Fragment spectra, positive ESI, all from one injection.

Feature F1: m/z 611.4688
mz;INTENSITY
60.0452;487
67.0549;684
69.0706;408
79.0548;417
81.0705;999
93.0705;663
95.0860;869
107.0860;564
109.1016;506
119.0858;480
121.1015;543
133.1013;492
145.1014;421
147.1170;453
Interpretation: By mass alone: 119.0858 C9H11+, 109.1016 C8H13+, 107.0860 C8H11+, 95.0860 C7H11+, 93.0705 C7H9+, 81.0705 C6H9+, 79.0548 C6H7+. Observed at 447 s.

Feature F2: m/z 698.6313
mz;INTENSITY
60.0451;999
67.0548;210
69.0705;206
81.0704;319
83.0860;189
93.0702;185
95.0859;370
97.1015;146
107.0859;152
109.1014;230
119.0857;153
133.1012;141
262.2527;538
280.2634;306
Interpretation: By mass alone: 119.0857 C9H11+, 109.1014 C8H13+, 107.0859 C8H11+, 97.1015 C7H13+, 95.0859 C7H11+, 93.0702 C7H9+, 83.0860 C6H11+, 81.0704 C6H9+, 69.0705 C5H9+, 67.0548 C5H7+. Observed at 447 s.

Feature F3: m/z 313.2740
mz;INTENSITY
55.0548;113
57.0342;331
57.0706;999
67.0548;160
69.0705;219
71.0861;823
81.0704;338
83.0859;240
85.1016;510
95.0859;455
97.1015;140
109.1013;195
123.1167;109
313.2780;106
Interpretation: By mass alone: 123.1167 C9H15+, 109.1013 C8H13+, 97.1015 C7H13+, 95.0859 C7H11+, 85.1016 C6H13+, 83.0859 C6H11+, 81.0704 C6H9+, 71.0861 C5H11+, 69.0705 C5H9+, 67.0548 C5H7+. Observed at 447 s.

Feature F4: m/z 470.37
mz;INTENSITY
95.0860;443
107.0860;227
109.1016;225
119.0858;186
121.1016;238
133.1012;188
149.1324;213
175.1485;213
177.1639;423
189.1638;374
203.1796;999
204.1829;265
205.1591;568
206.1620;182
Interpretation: C31H49O3+; most likely C31H48O3 as [M+H]+. No structure assigned. Class: Prenol lipids. The selected precursor is its M+1 isotope peak. Confidence 0.82. Observed at 447 s.

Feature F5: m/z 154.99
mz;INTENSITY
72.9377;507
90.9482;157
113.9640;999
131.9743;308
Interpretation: Reads as inorganic or metal-containing ion. Confidence 0.80. Observed at 448 s.

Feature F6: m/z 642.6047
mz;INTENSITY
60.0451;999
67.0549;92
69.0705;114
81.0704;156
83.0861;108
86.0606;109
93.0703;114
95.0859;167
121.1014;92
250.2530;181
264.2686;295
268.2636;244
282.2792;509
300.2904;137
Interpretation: By mass alone: 95.0859 C7H11+, 93.0703 C7H9+, 86.0606 C4H8NO+, 83.0861 C6H11+, 81.0704 C6H9+. Observed at 448 s.

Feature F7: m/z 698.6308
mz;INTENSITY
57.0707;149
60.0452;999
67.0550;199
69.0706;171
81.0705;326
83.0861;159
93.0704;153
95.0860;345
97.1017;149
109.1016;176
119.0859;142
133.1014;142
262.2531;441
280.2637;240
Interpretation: By mass alone: 119.0859 C9H11+, 109.1016 C8H13+, 97.1017 C7H13+, 95.0860 C7H11+, 93.0704 C7H9+, 83.0861 C6H11+, 81.0705 C6H9+. Observed at 449 s.

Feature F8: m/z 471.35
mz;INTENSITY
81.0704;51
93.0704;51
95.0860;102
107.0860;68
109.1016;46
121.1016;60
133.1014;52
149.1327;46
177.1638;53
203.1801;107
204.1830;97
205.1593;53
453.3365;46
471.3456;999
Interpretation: Best ion formula, uncertain: C26H48NO6+. The selected precursor is its M+1 isotope peak. Confidence 0.59. Observed at 449 s.

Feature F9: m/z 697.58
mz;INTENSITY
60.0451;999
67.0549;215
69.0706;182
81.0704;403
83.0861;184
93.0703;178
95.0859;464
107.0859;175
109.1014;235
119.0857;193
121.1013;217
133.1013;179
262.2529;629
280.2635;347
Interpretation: By mass alone: 119.0857 C9H11+, 109.1014 C8H13+, 107.0859 C8H11+, 95.0859 C7H11+, 93.0703 C7H9+, 83.0861 C6H11+, 81.0704 C6H9+. Observed at 449 s.

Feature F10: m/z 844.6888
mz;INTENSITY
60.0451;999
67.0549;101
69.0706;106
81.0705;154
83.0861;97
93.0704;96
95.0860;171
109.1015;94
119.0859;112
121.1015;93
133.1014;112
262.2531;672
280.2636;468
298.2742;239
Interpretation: By mass alone: 119.0859 C9H11+, 109.1015 C8H13+, 95.0860 C7H11+, 93.0704 C7H9+, 83.0861 C6H11+, 81.0705 C6H9+. Observed at 450 s.

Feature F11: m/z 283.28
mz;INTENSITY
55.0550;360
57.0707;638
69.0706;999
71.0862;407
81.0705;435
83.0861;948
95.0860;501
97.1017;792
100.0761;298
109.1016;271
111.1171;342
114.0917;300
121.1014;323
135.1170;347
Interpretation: By mass alone: 83.0861 C6H11+, 81.0705 C6H9+. Observed at 450 s.

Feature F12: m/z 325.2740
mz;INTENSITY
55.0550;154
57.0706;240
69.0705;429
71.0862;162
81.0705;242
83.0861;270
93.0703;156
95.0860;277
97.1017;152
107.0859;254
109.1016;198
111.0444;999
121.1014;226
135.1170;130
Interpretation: By mass alone: 111.0444 C6H7O2+, 109.1016 C8H13+, 107.0859 C8H11+, 97.1017 C7H13+, 95.0860 C7H11+, 93.0703 C7H9+, 83.0861 C6H11+, 81.0705 C6H9+, 71.0862 C5H11+. Observed at 450 s.

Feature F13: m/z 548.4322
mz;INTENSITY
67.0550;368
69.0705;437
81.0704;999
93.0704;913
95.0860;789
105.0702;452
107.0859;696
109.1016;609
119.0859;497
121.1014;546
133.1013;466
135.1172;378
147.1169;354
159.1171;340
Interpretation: By mass alone: 119.0859 C9H11+, 109.1016 C8H13+, 107.0859 C8H11+, 105.0702 C8H9+, 95.0860 C7H11+, 93.0704 C7H9+, 81.0704 C6H9+. Observed at 450 s.

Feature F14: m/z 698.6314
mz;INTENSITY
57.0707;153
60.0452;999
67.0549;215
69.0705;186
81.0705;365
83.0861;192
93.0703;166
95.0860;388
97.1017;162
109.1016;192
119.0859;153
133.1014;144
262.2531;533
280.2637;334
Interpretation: By mass alone: 119.0859 C9H11+, 109.1016 C8H13+, 97.1017 C7H13+, 95.0860 C7H11+, 93.0703 C7H9+, 83.0861 C6H11+, 81.0705 C6H9+. Observed at 450 s.

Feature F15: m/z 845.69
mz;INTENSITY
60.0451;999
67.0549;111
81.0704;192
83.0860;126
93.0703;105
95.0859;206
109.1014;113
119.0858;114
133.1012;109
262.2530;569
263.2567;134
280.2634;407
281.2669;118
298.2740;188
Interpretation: A weak lead: HexCer 42:1;O4, C48H93NO10, [M+H]+. The selected precursor is its M+1 isotope peak. Confidence 0.63. Observed at 452 s.

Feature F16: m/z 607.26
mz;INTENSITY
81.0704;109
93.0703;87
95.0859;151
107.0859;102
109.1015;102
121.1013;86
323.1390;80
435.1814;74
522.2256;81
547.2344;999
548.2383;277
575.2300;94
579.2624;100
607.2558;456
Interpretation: By mass alone: 109.1015 C8H13+, 107.0859 C8H11+, 95.0859 C7H11+, 93.0703 C7H9+, 81.0704 C6H9+. Observed at 452 s.

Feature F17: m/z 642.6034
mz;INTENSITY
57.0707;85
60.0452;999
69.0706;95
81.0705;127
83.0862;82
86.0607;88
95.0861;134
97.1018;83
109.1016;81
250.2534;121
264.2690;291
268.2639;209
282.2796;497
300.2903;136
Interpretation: By mass alone: 109.1016 C8H13+, 97.1018 C7H13+, 95.0861 C7H11+, 86.0607 C4H8NO+, 83.0862 C6H11+, 81.0705 C6H9+. Observed at 452 s.

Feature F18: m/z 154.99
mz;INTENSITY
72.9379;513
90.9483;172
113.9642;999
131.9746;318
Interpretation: Reads as inorganic or metal-containing ion. Confidence 0.80. Observed at 452 s.

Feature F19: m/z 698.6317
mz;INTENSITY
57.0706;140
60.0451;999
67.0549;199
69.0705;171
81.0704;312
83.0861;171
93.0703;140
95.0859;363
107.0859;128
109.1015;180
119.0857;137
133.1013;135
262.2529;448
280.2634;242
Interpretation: By mass alone: 119.0857 C9H11+, 109.1015 C8H13+, 107.0859 C8H11+, 95.0859 C7H11+, 93.0703 C7H9+, 83.0861 C6H11+, 81.0704 C6H9+. Observed at 453 s.

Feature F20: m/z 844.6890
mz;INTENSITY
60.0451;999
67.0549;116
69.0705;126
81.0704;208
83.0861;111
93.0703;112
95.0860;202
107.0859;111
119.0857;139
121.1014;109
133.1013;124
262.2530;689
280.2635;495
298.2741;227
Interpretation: By mass alone: 119.0857 C9H11+, 107.0859 C8H11+, 95.0860 C7H11+, 93.0703 C7H9+, 83.0861 C6H11+, 81.0704 C6H9+. Observed at 453 s.

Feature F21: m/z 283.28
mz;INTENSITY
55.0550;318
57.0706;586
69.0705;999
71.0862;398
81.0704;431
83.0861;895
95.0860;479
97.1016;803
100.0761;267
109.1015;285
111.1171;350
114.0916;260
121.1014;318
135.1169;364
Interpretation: By mass alone: 83.0861 C6H11+, 81.0704 C6H9+. Observed at 453 s.

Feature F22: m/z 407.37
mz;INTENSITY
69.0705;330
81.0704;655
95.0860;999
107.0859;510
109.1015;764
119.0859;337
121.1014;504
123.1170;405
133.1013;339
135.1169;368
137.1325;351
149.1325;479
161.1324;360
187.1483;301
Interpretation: By mass alone: 161.1324 C12H17+, 149.1325 C11H17+, 137.1325 C10H17+, 123.1170 C9H15+, 119.0859 C9H11+, 109.1015 C8H13+, 107.0859 C8H11+, 95.0860 C7H11+, 81.0704 C6H9+. Observed at 453 s.

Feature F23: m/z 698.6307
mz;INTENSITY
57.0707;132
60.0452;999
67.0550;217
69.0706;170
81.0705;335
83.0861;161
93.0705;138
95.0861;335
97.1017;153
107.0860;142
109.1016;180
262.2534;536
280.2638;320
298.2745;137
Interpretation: By mass alone: 109.1016 C8H13+, 107.0860 C8H11+, 97.1017 C7H13+, 95.0861 C7H11+, 93.0705 C7H9+, 83.0861 C6H11+, 81.0705 C6H9+. Observed at 454 s.

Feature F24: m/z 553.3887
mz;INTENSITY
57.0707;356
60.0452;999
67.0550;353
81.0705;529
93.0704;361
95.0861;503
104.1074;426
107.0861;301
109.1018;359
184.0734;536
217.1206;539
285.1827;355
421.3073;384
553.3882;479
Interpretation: By mass alone: 109.1018 C8H13+, 107.0861 C8H11+, 104.1074 C5H14NO+, 95.0861 C7H11+, 93.0704 C7H9+, 81.0705 C6H9+. Observed at 454 s.

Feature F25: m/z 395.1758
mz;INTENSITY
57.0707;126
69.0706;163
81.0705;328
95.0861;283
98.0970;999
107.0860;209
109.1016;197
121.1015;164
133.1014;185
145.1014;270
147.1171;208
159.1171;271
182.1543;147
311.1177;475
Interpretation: By mass alone: 109.1016 C8H13+, 107.0860 C8H11+, 98.0970 C6H12N+, 95.0861 C7H11+. Observed at 454 s.

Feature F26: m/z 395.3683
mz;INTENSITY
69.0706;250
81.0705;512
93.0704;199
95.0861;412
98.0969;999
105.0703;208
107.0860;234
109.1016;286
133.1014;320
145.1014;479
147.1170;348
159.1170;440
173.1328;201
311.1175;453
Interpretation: By mass alone: 173.1328 C13H17+, 109.1016 C8H13+, 107.0860 C8H11+, 105.0703 C8H9+, 98.0969 C6H12N+, 95.0861 C7H11+, 93.0704 C7H9+, 81.0705 C6H9+. Observed at 454 s.

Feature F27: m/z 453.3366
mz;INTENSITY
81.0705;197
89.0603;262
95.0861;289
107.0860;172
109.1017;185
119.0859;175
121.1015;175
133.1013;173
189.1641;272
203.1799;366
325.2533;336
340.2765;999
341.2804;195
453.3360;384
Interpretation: By mass alone: 119.0859 C9H11+, 109.1017 C8H13+, 107.0860 C8H11+, 95.0861 C7H11+, 89.0603 C4H9O2+, 81.0705 C6H9+. Observed at 454 s.

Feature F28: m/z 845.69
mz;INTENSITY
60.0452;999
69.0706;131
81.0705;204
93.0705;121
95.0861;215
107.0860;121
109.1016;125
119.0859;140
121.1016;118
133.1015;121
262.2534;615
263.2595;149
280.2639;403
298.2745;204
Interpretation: A weak lead: HexCer 42:1;O4, C48H93NO10, [M+H]+. The selected precursor is its M+1 isotope peak. Confidence 0.62. Observed at 455 s.

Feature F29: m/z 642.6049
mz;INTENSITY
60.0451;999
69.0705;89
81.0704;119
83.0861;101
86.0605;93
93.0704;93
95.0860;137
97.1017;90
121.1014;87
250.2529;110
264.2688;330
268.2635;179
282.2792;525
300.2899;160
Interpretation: By mass alone: 97.1017 C7H13+, 95.0860 C7H11+, 93.0704 C7H9+, 86.0605 C4H8NO+, 83.0861 C6H11+, 81.0704 C6H9+. Observed at 456 s.

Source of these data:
Organism: Euphorbiaceae
MS platform: Q-Exactive Plus
Preparation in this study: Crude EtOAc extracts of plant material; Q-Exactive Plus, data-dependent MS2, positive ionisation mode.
Extract: ethyl acetate
Method: Q-Exactive Plus, ddMS2, positive mode
Material: plant crude extract
Setting: New Caledonia
Dataset: New Caledonian Euphorbiaceae part1
MassIVE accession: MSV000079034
